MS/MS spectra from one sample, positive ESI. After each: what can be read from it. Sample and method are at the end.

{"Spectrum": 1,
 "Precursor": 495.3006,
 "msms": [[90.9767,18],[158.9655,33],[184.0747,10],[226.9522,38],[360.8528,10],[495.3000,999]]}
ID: Composition C29H45NaO3P+; not identified further. Another ion of the same compound would help confirm this. It comes off at 9.2 min.

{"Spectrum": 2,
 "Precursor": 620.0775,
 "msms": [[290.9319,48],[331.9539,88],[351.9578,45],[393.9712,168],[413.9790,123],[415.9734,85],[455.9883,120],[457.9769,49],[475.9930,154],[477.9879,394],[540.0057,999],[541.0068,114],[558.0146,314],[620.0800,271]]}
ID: Reads as inorganic or metal-containing ion. Confidence 0.80. It comes off at 9.3 min.

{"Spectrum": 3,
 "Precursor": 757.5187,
 "msms": [[125.0024,24],[146.9827,54],[184.0738,999,"C5H15NO4P+"],[185.0762,21],[573.4843,47],[697.4781,29],[755.5260,24],[757.5179,656,"precursor"]]}
ID: A weak lead: PS O-34:5, C40H70NO9P, [M+NH4]+. A better scan would help confirm this. Confidence 0.63. It comes off at 9.4 min.

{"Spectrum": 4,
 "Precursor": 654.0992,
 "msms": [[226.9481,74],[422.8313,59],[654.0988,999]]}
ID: Reads as inorganic or metal-containing ion. A better scan would help confirm this. Confidence 0.76. It comes off at 9.4 min.

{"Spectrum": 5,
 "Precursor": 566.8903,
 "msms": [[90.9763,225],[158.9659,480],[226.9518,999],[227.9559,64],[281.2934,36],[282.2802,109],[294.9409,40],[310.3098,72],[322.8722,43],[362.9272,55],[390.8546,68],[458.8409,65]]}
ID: Reads as inorganic or metal-containing ion. Confidence 0.80. It comes off at 9.6 min.

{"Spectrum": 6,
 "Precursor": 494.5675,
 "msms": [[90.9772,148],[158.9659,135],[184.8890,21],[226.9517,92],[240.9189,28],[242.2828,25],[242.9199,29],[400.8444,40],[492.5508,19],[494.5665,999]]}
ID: Ion formula probably C34H72N+. A better scan would help confirm this. It comes off at 9.6 min.

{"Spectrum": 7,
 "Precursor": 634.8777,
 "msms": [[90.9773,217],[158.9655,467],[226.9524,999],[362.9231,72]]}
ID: Reads as inorganic or metal-containing ion. Confidence 0.80. It comes off at 9.7 min.

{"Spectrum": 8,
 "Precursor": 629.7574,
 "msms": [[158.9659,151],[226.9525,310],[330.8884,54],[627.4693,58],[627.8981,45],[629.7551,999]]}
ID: Reads as inorganic or metal-containing ion. Confidence 0.80. It comes off at 9.8 min.

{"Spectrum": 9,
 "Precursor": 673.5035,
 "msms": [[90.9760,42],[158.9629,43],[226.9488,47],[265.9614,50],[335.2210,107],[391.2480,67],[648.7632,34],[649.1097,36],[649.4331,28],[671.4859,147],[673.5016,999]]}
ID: Ion formula probably C39H70NaO7+. A better scan would help confirm this. It comes off at 9.9 min.

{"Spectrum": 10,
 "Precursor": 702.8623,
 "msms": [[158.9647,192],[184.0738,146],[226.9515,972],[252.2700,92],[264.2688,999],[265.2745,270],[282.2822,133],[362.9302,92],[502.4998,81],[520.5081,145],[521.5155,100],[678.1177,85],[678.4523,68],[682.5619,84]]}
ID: Likely salt cluster ion: C7H14O21P2Na9+. A better scan would help confirm this. Confidence 0.80. It comes off at 10.0 min.

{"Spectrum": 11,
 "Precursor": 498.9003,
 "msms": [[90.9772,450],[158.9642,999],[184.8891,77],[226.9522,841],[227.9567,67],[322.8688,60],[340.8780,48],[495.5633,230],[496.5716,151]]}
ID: Likely salt cluster ion: C7H3O10F6Na6+. Confidence 0.96. It comes off at 10.0 min.

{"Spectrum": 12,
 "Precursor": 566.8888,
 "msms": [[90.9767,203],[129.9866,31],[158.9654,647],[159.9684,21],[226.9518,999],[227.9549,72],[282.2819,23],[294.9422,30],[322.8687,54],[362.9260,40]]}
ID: Reads as inorganic or metal-containing ion. Confidence 0.80. It comes off at 10.1 min.

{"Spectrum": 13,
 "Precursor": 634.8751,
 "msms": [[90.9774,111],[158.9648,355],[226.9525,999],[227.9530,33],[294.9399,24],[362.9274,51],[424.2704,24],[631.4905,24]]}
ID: Reads as inorganic or metal-containing ion. Confidence 0.80. It comes off at 10.3 min.

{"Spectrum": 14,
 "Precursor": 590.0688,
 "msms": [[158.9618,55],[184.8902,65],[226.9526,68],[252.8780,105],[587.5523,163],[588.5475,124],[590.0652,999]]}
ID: Reads as inorganic or metal-containing ion. Confidence 0.80. It comes off at 10.3 min.

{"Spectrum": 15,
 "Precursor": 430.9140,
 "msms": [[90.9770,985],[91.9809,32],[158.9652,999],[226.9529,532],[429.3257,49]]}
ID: Reads as inorganic or metal-containing ion. Confidence 0.80. It comes off at 10.3 min.

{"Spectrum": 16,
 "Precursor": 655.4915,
 "msms": [[158.9649,38],[216.9236,25],[226.9477,45],[317.2096,217,"C18H30NaO3+"],[318.2133,39],[373.2365,57],[653.4498,36],[655.4894,999,"precursor"]]}
ID: Ion formula probably C39H68NaO6+. It comes off at 10.5 min.

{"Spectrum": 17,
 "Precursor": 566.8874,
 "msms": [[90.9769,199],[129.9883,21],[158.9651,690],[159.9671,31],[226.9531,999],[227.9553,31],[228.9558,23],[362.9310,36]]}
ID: Reads as inorganic or metal-containing ion. Confidence 0.80. It comes off at 10.7 min.

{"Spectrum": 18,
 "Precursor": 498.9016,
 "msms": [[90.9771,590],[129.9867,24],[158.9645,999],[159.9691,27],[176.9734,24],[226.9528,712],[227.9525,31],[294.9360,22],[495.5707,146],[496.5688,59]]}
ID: Likely salt cluster ion: C7H3O10F6Na6+. Confidence 0.96. It comes off at 10.8 min.

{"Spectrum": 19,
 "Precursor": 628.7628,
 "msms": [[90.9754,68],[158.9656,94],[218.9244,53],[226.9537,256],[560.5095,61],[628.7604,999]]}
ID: Reads as inorganic or metal-containing ion. Confidence 0.80. It comes off at 10.8 min.

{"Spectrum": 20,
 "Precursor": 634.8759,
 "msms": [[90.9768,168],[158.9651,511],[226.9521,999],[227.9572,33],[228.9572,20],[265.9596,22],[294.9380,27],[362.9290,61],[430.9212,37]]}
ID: Reads as inorganic or metal-containing ion. Confidence 0.80. It comes off at 10.8 min.

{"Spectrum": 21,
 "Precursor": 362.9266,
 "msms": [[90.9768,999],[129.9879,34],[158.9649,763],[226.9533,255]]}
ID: Reads as inorganic or metal-containing ion. Confidence 0.80. It comes off at 10.8 min.

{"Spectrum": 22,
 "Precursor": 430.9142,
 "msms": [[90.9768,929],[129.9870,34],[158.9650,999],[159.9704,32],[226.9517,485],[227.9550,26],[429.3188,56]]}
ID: Reads as inorganic or metal-containing ion. Confidence 0.80. It comes off at 10.9 min.

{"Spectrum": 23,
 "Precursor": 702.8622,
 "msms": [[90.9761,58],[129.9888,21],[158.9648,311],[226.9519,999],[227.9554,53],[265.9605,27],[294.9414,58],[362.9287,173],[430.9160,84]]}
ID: Likely salt cluster ion: C7H14O21P2Na9+. A better scan would help confirm this. Confidence 0.75. It comes off at 10.9 min.

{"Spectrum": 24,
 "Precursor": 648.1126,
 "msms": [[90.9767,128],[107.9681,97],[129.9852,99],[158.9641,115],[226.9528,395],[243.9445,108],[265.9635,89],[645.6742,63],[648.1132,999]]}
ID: Reads as inorganic or metal-containing ion. Confidence 0.80. It comes off at 11.0 min.

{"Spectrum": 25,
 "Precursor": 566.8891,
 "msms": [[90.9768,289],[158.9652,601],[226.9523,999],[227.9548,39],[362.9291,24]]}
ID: Reads as inorganic or metal-containing ion. Confidence 0.80. It comes off at 11.2 min.

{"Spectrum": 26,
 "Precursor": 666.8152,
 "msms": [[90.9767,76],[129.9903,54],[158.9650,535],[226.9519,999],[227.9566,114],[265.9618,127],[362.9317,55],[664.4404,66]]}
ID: Reads as inorganic or metal-containing ion. Confidence 0.80. It comes off at 11.3 min.

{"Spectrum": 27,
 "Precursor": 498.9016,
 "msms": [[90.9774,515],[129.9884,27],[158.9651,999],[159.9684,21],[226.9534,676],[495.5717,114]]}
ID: Likely salt cluster ion: C7H3O10F6Na6+. Confidence 0.96. It comes off at 11.3 min.

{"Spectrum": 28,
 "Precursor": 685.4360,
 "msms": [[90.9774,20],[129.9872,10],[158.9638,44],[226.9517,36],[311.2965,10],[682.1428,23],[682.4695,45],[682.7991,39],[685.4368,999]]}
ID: Composition C42H63NaO4P+; not identified further. Another ion of the same compound would help confirm this. It comes off at 11.3 min.

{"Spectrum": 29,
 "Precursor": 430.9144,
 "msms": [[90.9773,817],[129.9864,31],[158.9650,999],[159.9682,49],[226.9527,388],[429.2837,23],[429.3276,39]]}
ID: Likely salt cluster ion: C6H6O12Na7+. Confidence 0.84. It comes off at 11.4 min.

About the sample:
Organism or sample type: Mus musculus
Mass spectrometer: impact
Preparation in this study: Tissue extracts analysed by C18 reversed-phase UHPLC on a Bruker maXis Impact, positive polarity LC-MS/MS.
This injection: treatment: GBS colonization; method: C18 RP-UHPLC positive maXis Impact; material: uterus
Tags: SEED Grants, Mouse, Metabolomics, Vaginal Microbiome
